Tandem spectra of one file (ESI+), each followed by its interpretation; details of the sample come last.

dict(title="F1", pepmass=286.1798, m_z=[105.049,110.080,118.071,146.057,156.076,158.061,159.077,160.074,170.064,172.065,173.078,174.052,175.062,176.064,183.054,184.078,186.054,188.070,198.090,199.065,202.093,205.798,207.135,263.169,272.190,284.321,286.181], y=[0.095,0.091,0.107,0.091,0.159,0.139,0.083,0.155,0.143,0.167,0.075,0.139,0.595,0.206,0.123,0.234,1.000,0.182,0.119,0.119,0.115,0.079,0.115,0.127,0.091,0.095,0.861], assignment=["","","","","","C10H8NO+","","C10H10NO+","","","","","","","","","C11H8NO2+","C11H10NO2+","C13H12NO+","","","","","","","","precursor"])
Tentative composition C18H24NO2+. (p = 0.58). It comes off at 5.5 min.
Candidates for C18H23NO2 [M+H]+, with the chance of each: 31% 1-hydroxy-2-(non-1-en-1-yl)quinolin-4-one, CCCCCCCC=Cc1cc(=O)c2ccccc2n1O | 5% 1-hydroxy-2-[(E)-non-2-enyl]quinolin-4-one, CCCCCCC=CCc1cc(=O)c2ccccc2n1O | 4% 1-(4-octylphenyl)pyrrole-2,5-dione, CCCCCCCCc1ccc(N2C(=O)C=CC2=O)cc1 | 60% not listed

dict(title="F2", pepmass=679.4250, m_z=[85.025,95.080,111.038,117.055,121.068,129.057,135.112,153.051,153.125,163.148,165.056,171.060,171.138,172.143,181.156,189.071,189.164,199.168,201.067,239.085,257.098,264.132,275.111,293.129,307.015,407.240,598.295,677.346], y=[0.118,0.075,0.086,0.094,0.099,0.121,0.115,0.102,0.231,0.397,0.075,0.123,0.391,0.147,0.619,0.096,0.083,1.000,0.139,0.204,0.094,0.102,0.351,0.123,0.075,0.080,0.089,0.075], assignment=["","","","C5H9O3+","","","","","","C12H19+","C9H9O3+","","C10H19O2+","","","C15H9+","C14H21+","C12H23O2+","","C19H11+","C19H13O+","","C12H19O7+","C23H17+","","","",""])
Tentatively CCCCCCCCCC(CC(=O)O)OC(=O)CC(CCCCCCC)OC1OC(C)C(O)C(O)C1OC1OC(C)C(O)C(O)C1O or a related isomer (C34H62O13, [M+H]+). Class: Fatty Acyls. This scan alone may not settle the call. (p = 0.51). It comes off at 5.5 min.
Candidates for C34H62O13 [M+H]+, with the chance of each: 13% CCCCCCCCCC(CC(=O)O)OC(=O)CC(CCCCCCC)OC1OC(C)C(O)C(O)C1OC1OC(C)C(O)C(O)C1O | 11% CCCCCCCCCC(CC(=O)OC(CCCCCCC)CC(=O)O)OC1OC(C)C(O)C(O)C1OC1OC(C)C(O)C(O)C1O | 3% CCCCCCCCCC(CC(=O)O)OC(=O)CC(CCCCCCC)OC1OC(C)C(O)C(OC2OC(C)C(O)C(O)C2O)C1O | 73% not listed

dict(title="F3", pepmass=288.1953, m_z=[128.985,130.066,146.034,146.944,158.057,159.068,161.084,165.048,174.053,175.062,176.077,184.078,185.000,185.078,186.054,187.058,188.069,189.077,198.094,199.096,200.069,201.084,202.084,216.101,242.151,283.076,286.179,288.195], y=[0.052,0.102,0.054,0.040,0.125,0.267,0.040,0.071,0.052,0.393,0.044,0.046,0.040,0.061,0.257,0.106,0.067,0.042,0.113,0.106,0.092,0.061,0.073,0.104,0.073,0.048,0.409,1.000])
Tentative composition C18H26NO2+. It comes off at 5.3 min.

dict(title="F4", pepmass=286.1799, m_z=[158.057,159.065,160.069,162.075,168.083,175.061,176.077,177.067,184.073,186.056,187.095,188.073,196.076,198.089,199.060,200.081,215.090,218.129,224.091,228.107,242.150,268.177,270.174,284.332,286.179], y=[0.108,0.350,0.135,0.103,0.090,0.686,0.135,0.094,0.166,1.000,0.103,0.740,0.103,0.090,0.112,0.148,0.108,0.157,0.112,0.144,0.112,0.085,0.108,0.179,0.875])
Tentative composition C18H24NO2+. This scan alone may not settle the call. It comes off at 5.7 min.

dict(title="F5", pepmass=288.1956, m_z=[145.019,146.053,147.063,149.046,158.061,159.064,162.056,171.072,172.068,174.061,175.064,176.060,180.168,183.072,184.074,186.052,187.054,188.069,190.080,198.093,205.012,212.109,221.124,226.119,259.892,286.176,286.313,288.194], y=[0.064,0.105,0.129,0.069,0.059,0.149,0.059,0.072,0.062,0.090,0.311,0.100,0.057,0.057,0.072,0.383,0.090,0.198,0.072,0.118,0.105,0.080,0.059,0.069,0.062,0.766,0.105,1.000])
Tentative composition C18H26NO2+. Much of the strong signal is not assigned to this ion. It comes off at 5.4 min.

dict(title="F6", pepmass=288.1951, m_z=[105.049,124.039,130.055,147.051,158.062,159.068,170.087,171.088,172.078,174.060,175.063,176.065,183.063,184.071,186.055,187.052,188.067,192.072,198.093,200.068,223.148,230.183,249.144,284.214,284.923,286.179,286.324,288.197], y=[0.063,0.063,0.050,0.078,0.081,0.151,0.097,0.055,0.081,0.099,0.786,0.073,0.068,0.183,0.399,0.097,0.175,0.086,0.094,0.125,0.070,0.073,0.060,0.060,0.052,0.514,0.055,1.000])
Tentative composition C18H26NO2+. It comes off at 5.4 min.

dict(title="F7", pepmass=527.3166, m_z=[82.077,85.028,95.086,158.993,169.045,185.087,187.061,203.100,211.130,212.131,221.105,227.100,245.022,245.109,263.049,278.015,305.118,313.144,317.113,339.102,357.186,358.183,363.269,377.152,381.257,382.260,415.232,527.315], y=[0.042,0.066,0.042,0.069,0.172,0.046,0.064,0.044,0.487,0.048,0.043,0.062,0.048,0.052,0.113,0.051,0.062,0.072,0.046,0.047,0.510,0.061,0.053,0.047,0.561,0.217,0.051,1.000], assignment=["","C4H5O2+","C7H11+","C5H3O6+","C6H10NaO4+","","C8H11O5+","","C10H20NaO3+","","","","","","","","C11H22NaO8+","","","","C16H30NaO7+","","","","C20H38NaO5+","","","precursor"])
Tentatively Rha-C10-C10, CCCCCCCC(CC(=O)O)OC(=O)CC(CCCCCCC)OC1OC(C)C(O)C(O)C1O or a related isomer (C26H48O9, [M+Na]+). This scan alone may not settle the call. (p = 0.63). It comes off at 5.4 min.
Candidates for C26H48O9 [M+Na]+, with the chance of each: 63% Rha-C10-C10, CCCCCCCC(CC(=O)O)OC(=O)CC(CCCCCCC)OC1OC(C)C(O)C(O)C1O | 3% CCCCCCCCC(OC(=O)CC(CCCCCCC)OC1OC(C)C(O)C(O)C1O)C(=O)O | 34% not listed

dict(title="F8", pepmass=505.3337, m_z=[83.085,107.082,135.118,153.127,154.131,171.137,172.140], y=[0.041,0.053,0.102,1.000,0.089,0.453,0.068], assignment=["C6H11+","","C10H15+","C10H17O+","","C10H19O2+",""])
Likely Rha-C10-C10, CCCCCCCC(CC(=O)O)OC(=O)CC(CCCCCCC)OC1OC(C)C(O)C(O)C1O or a close isomer (C26H48O9, [M+H]+). Class: Fatty Acyls. (p = 0.78). It comes off at 5.4 min.
Candidates for C26H48O9 [M+H]+, with the chance of each: 78% Rha-C10-C10, CCCCCCCC(CC(=O)O)OC(=O)CC(CCCCCCC)OC1OC(C)C(O)C(O)C1O | 22% not listed

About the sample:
Source: Pseudomonas aeruginosa
Instrument: microTOF LC
Strain: PA14
Genotype: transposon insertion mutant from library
Extract: ethyl acetate/methanol
Title: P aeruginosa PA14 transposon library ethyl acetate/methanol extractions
